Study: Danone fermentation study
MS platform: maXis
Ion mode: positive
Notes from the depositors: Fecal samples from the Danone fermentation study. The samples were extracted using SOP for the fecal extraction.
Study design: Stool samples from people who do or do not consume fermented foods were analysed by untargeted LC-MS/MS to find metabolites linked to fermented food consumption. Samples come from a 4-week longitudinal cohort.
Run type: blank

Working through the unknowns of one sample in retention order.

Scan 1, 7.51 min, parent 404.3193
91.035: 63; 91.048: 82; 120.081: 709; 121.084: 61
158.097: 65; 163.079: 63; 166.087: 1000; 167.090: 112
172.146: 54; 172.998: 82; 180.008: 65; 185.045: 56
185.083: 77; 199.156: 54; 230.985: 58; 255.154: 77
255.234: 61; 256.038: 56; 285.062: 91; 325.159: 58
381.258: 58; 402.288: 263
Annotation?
Formula candidates: C22H46NO3S+ 0.52. Top candidate: [M+H]+ of C22H45NO3S. If C22H46NO3S+: main product ions: 255.234 C16H31O2+, 163.079 C7H15O2S+, 120.081 C8H10N+.

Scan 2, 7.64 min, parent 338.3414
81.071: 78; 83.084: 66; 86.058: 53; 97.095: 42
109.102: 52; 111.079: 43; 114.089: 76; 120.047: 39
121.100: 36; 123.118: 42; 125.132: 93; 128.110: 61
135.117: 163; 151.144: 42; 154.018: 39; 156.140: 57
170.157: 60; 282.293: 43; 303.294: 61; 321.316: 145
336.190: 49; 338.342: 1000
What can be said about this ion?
A weak lead: FA 22:1 amide, C22H43NO, [M+H]+.

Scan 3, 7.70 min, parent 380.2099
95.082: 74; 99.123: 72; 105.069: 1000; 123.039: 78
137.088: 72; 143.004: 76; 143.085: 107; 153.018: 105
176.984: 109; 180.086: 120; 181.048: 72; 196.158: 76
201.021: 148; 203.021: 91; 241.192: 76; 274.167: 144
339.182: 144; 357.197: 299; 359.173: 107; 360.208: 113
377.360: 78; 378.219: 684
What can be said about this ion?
Unassigned.
